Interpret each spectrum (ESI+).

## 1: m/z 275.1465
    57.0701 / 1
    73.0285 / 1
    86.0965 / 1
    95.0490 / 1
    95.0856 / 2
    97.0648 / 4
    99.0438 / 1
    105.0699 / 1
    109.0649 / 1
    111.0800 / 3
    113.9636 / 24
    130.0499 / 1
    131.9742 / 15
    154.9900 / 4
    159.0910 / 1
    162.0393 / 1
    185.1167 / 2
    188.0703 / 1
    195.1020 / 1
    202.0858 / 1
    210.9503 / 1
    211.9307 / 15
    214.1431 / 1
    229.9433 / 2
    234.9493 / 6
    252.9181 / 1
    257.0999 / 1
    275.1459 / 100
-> Composition C11H24NaO6+; not identified further. Another ion of the same compound would help confirm this. Retention 1.7 min.

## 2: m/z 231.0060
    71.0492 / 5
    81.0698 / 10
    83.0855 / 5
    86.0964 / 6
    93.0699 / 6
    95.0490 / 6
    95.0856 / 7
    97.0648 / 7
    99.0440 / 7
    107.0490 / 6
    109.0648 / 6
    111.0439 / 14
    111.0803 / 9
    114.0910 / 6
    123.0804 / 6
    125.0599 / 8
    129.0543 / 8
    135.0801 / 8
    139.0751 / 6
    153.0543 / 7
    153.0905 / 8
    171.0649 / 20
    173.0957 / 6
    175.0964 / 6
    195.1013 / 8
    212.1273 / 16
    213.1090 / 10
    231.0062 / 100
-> Small ions: 111.0439 C6H7O2+, 107.0490 C7H7O+, 99.0440 C5H7O2+, 95.0490 C6H7O+, 71.0492 C4H7O+. Retention 1.7 min.

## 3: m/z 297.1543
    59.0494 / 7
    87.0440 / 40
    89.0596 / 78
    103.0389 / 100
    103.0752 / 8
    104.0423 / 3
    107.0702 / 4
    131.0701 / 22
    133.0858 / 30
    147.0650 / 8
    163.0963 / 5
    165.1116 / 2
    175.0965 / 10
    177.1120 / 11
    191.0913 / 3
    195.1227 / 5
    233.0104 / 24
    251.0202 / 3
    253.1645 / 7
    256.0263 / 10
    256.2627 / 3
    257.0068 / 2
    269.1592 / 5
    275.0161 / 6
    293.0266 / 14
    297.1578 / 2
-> Probably not a sample metabolite as such: magnesium adduct ion, MgC17H23NO2+. Retention 1.7 min.

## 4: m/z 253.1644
    59.0494 / 38 C3H7O+
    69.0700 / 6 C5H9+
    71.0491 / 4 C4H7O+
    81.0697 / 8 C6H9+
    85.0649 / 6 C5H9O+
    87.0440 / 20 C4H7O2+
    89.0596 / 100 C4H9O2+
    93.0700 / 5 C7H9+
    95.0491 / 4 C6H7O+
    95.0855 / 7 C7H11+
    99.0443 / 7 C5H7O2+
    103.0391 / 5 C4H7O3+
    103.0753 / 28 C5H11O2+
    107.0703 / 6 C4H11O3+
    109.0647 / 6 C7H9O+
    109.1010 / 5 C8H13+
    123.0805 / 5 C8H11O+
    125.0599 / 6 C7H9O2+
    133.0858 / 32 C6H13O3+
    147.0804 / 5
    147.1015 / 8 C7H15O3+
    151.0963 / 6 C6H15O4+
    177.1121 / 7 C8H17O4+ (C3H8O2 lost)
    193.0862 / 4
    195.1222 / 10 C8H19O5+ (C3H6O lost)
    209.0245 / 11
    235.0968 / 7
    235.1329 / 8
-> [M+H]+ of C11H24O6, probably 2,5,8,11,14-Pentaoxahexadecan-16-ol, COCCOCCOCCOCCOCCO. Class: Organooxygen compounds. This scan alone may not settle the call. Retention 1.8 min.
Candidates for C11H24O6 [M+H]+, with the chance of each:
  2,5,8,11,14-Pentaoxahexadecan-16-ol, COCCOCCOCCOCCOCCO, p=0.86
  something else, p=0.14

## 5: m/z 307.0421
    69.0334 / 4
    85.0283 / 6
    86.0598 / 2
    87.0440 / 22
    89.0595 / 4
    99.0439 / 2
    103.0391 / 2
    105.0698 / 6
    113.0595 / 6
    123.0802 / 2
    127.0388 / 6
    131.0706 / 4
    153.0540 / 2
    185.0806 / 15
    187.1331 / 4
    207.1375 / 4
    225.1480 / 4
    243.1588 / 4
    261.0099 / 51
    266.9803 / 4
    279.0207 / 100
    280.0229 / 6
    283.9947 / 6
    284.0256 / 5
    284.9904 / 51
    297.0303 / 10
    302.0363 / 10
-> Small ions: 127.0388 C6H7O3+, 113.0595 C6H9O2+, 105.0698 C8H9+, 87.0440 C4H7O2+, 85.0283 C4H5O2+. Retention 1.9 min.

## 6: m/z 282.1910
    69.0699 / 4
    71.0856 / 2
    81.0699 / 4 C6H9+
    87.0440 / 37 C4H7O2+
    89.0596 / 100 C4H9O2+
    93.0699 / 4 C7H9+
    95.0491 / 7 C6H7O+
    95.0856 / 7 C7H11+
    99.0441 / 10 C5H7O2+
    107.0492 / 4
    107.0855 / 5 C8H11+
    111.0805 / 4 C7H11O+
    123.0806 / 2
    125.0964 / 4
    133.0858 / 47 C6H13O3+
    177.1123 / 10 C8H17O4+
    181.0497 / 5
    205.1225 / 4
    222.0849 / 4
    223.0951 / 2
    237.1332 / 5 C10H21O6+ (C2H7N lost)
    239.1485 / 4 C10H23O6+ (C2H5N lost)
    241.0142 / 9
    241.1419 / 4
    247.1332 / 6
    259.0267 / 10
    264.0943 / 9
    265.1431 / 11
-> Likely formula C12H24O6 ([M+NH4]+, ion C12H28NO6+). Retention 2.0 min.
Candidates, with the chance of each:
  18-Crown-6, C1COCCOCCOCCOCCOCCO1 as [M+NH4]+, p=0.38
  NCCOCCOCCOCCOCCOCCO as [M+H]+, p=0.11
  something else, p=0.51

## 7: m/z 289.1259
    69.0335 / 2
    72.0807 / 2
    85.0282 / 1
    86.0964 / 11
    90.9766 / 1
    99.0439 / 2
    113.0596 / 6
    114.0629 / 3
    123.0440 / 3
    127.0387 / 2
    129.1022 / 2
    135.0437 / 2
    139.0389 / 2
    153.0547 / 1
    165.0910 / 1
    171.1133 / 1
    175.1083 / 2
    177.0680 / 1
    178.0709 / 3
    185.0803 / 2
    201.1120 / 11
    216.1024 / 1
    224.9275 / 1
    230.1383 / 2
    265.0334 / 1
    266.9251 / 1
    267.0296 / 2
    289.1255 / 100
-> Small ions: 165.0910 C10H13O2+, 129.1022 C6H13N2O+, 123.0440 C7H7O2+, 113.0596 C6H9O2+, 99.0439 C5H7O2+, 86.0964 C5H12N+, 85.0282 C4H5O2+, 72.0807 C4H10N+, 69.0335 C4H5O+. Retention 2.1 min.

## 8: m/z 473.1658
    70.0650 / 3
    73.0285 / 7 C3H5O2+
    81.0333 / 3
    83.0491 / 3
    86.0963 / 3
    87.0441 / 7 C4H7O2+
    89.0595 / 13 C4H9O2+
    95.0491 / 4
    99.0439 / 4
    111.0440 / 12 C6H7O2+
    113.0595 / 3
    133.0860 / 8 C6H13O3+
    137.0597 / 3
    155.0701 / 10 C8H11O3+
    199.0963 / 5 C10H15O4+
    231.0064 / 2
    311.0566 / 3
    393.2088 / 100 C16H34NaO9+ (SO3 lost)
    394.2118 / 11
-> Tentatively O=S(=O)(O)OCCOCCOCCOCCOCCOCCOCCOCCO (C16H34O12S, [M+Na]+). Another ion of the same compound would help confirm this. Retention 2.4 min.

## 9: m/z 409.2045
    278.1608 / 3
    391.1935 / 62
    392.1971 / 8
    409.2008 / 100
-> Precursor loses H2O to 391.1935. Retention 2.5 min.

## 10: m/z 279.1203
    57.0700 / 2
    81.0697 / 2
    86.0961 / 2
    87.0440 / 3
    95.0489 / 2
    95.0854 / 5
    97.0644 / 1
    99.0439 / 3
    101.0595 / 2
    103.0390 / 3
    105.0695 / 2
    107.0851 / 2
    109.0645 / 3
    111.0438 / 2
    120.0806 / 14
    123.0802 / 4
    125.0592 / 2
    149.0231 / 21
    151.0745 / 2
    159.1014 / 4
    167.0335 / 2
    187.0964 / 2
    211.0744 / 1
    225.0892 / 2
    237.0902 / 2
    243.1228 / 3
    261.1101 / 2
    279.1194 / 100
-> Small ions: 159.1014 C8H15O3+, 123.0802 C8H11O+, 120.0806 C8H10N+, 111.0438 C6H7O2+, 109.0645 C7H9O+, 107.0851 C8H11+, 105.0695 C8H9+, 103.0390 C4H7O3+, 101.0595 C5H9O2+, 99.0439 C5H7O2+, 97.0644 C6H9O+, 95.0854 C7H11+, 95.0489 C6H7O+, 87.0440 C4H7O2+, 86.0961 C5H12N+, 81.0697 C6H9+, 57.0700 C4H9+. Retention 2.6 min.

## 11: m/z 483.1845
    123.0440 / 1 C7H7O2+
    137.0597 / 4 C8H9O2+
    138.0630 / 2
    303.0859 / 1
    351.1421 / 1 C16H24NaO7+
    483.1833 / 100 C21H32NaO11+ precursor
-> Likely formula C21H32O11 ([M+Na]+, ion C21H32NaO11+). This scan alone may not settle the call. Retention 2.8 min.

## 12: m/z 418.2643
    59.0494 / 3
    69.0336 / 2
    70.0652 / 2
    73.0285 / 5 C3H5O2+
    73.0648 / 3
    87.0440 / 100 C4H7O2+
    88.0472 / 4
    89.0596 / 72 C4H9O2+
    90.0629 / 15
    91.0637 / 7
    95.0491 / 3
    103.0390 / 2
    107.0701 / 3
    113.0595 / 11 C6H9O2+
    131.0702 / 17 C6H11O3+
    133.0858 / 37 C6H13O3+
    134.0890 / 10
    135.0901 / 7
    157.0860 / 3
    175.0965 / 15 C8H15O4+
    177.1118 / 10 C8H17O4+
    178.1154 / 2
    179.1170 / 2
    210.1851 / 3
    219.1225 / 3
    283.1746 / 3
    351.2010 / 8 C16H31O8+ (CH9NO2 lost)
    361.1464 / 3
-> Likely formula C17H36O10 ([M+NH4]+, ion C17H40NO10+). Retention 2.8 min.
Candidates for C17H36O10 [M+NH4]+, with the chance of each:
  COC(O)COCCOCCOCCOCCOCCOCCOCCO, p=0.17
  something else, p=0.83

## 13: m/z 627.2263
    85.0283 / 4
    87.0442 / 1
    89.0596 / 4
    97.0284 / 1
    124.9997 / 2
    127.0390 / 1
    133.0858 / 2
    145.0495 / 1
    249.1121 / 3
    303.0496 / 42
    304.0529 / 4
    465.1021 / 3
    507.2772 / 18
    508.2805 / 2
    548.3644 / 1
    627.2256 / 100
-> Small ions: 133.0858 C6H13O3+, 89.0596 C4H9O2+, 85.0283 C4H5O2+. Retention 2.9 min.

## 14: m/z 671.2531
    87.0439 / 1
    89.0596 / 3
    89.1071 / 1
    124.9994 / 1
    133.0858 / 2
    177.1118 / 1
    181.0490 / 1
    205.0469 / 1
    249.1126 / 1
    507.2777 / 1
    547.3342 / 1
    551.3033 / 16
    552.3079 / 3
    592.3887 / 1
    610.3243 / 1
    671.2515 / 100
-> Small ions: 133.0858 C6H13O3+, 89.0596 C4H9O2+. Retention 3.1 min.

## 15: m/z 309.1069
    59.0493 / 1 C3H7O+
    71.0492 / 1 C4H7O+
    95.0490 / 1 C6H7O+
    95.0854 / 1 C7H11+
    97.0648 / 1 C6H9O+
    99.0440 / 2 C5H7O2+
    107.0853 / 1 C8H11+
    109.0646 / 1 C7H9O+
    109.1011 / 1 C8H13+
    119.0853 / 1 C9H11+
    123.0803 / 2 C8H11O+
    125.0594 / 1 C7H9O2+
    125.0957 / 1 C8H13O+
    127.0750 / 1 C7H11O2+
    141.0891 / 1 C6H14NaO2+
    146.9816 / 16 C2H5NaO4P+
    151.0385 / 1 C8H7O3+
    164.9920 / 2 C2H7NaO5P+
    191.0078 / 13 C4H9NaO5P+
    205.1219 / 1
    209.0183 / 21 C4H11NaO6P+
    211.0753 / 1
    247.0702 / 16 C8H17NaO5P+ (C2H6O2 lost)
    251.1257 / 2
    265.0807 / 8 C8H19NaO6P+ (C2H4O lost)
    291.1580 / 2
    291.1953 / 1
    309.1067 / 100 C10H23NaO7P+ precursor
-> Likely formula C10H23O7P ([M+Na]+, ion C10H23NaO7P+). Another ion of the same compound would help confirm this. Retention 3.1 min.

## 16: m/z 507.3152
    59.0494 / 1 C3H7O+
    69.0335 / 1
    73.0283 / 1 C3H5O2+
    73.0647 / 1
    85.0281 / 1
    87.0440 / 20 C4H7O2+
    88.0475 / 1
    89.0596 / 11
    90.0628 / 2
    95.0489 / 1
    103.0388 / 1 C4H7O3+
    113.0595 / 2 C6H9O2+
    131.0702 / 3 C6H11O3+
    133.0858 / 7
    134.0891 / 2
    135.0902 / 1
    157.0860 / 1 C8H13O3+
    175.0963 / 2 C8H15O4+
    177.1120 / 2
    181.0499 / 1
    219.1226 / 1 C10H19O5+
    239.1491 / 1
    377.2046 / 1 C18H30N2NaO5+
    379.2672 / 9 C18H36N4NaO3+
    380.2706 / 1
    439.2516 / 1
    449.1981 / 1
    507.3149 / 100 C24H44N4NaO6+ precursor
-> Ion formula probably C24H44N4NaO6+. This scan alone may not settle the call. Retention 3.1 min.

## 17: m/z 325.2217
    57.0337 / 22 C3H5O+
    59.0494 / 100 C3H7O+
    73.0284 / 9 C3H5O2+
    75.0440 / 16 C3H7O2+
    81.0334 / 24 C5H5O+
    85.0645 / 8 C5H9O+
    87.0440 / 12 C4H7O2+
    89.0596 / 88 C4H9O2+
    95.0490 / 8 C6H7O+
    97.0647 / 7 C6H9O+
    99.0440 / 15 C5H7O2+
    101.0597 / 12 C5H9O2+
    103.0753 / 49 C5H11O2+
    109.0284 / 14 C6H5O2+
    109.0647 / 8 C7H9O+
    115.0752 / 14 C6H11O2+
    117.0908 / 8 C6H13O2+
    133.0858 / 45 C6H13O3+
    137.0597 / 8 C8H9O2+
    147.1014 / 28 C7H15O3+
    175.0751 / 8
    181.0493 / 78
    191.1278 / 10 C9H19O4+
    241.0854 / 16
    251.1252 / 11
    269.0804 / 7
    297.1481 / 18
    307.1276 / 23
-> Ion formula probably C15H33O7+. Retention 3.2 min.

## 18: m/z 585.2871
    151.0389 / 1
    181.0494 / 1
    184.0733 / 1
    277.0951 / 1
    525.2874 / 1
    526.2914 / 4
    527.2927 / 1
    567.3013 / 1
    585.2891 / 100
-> Ion formula probably C24H50KO13+. Another ion of the same compound would help confirm this. Retention 3.2 min.

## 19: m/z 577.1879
    73.0284 / 11 C3H5O2+
    87.0440 / 29 C4H7O2+
    89.0596 / 100 C4H9O2+
    99.0441 / 17 C5H7O2+
    101.0596 / 28 C5H9O2+
    123.0439 / 5 C7H7O2+
    131.0705 / 7 C6H11O3+
    133.0857 / 60 C6H13O3+
    145.0494 / 49 C6H9O4+
    145.0860 / 5 C7H13O3+
    167.0702 / 6 C9H11O3+
    177.1120 / 20 C8H17O4+
    181.0498 / 6 C9H9O4+
    189.0522 / 8 C9H10NaO3+
    189.0754 / 9 C8H13O5+
    197.0810 / 5 C10H13O4+
    219.0620 / 9 C10H12NaO4+
    220.0340 / 6
    233.1021 / 17 C10H17O6+
    234.0860 / 55 C11H15NaO4+•
    235.0935 / 42 C11H16NaO4+
    243.0838 / 12 C9H16NaO6+
    277.1284 / 7 C12H21O7+
    287.0551 / 12 C15H11O6+
    365.0834 / 29 C15H18NaO9+
    445.1827 / 14 C22H30NaO8+
    541.2872 / 5
    547.1786 / 5 C25H32NaO12+ (CH2O lost)
-> Likely formula C26H34O13 ([M+Na]+, ion C26H34NaO13+). This scan alone may not settle the call. Retention 3.4 min.
Candidates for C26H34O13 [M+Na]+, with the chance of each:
  COc1cc(C(=O)OCC2OC(Oc3c(OC)cc(CCCO)cc3OC)C(O)C(O)C2O)cc(OC)c1O (in silico), p=0.16
  something else, p=0.84

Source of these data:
Source given for the study: built environment
Instrument: Q Exactive
Study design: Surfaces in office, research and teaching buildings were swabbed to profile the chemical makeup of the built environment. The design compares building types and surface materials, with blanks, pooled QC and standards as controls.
Method: C18 positive ESI Q Exactive Plus
Extract: 50% ethanol
Surface location: floor_by_exit
Setting: research building
Material: linoleum surface swab
Project: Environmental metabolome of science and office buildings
Tags: built environment
MassIVE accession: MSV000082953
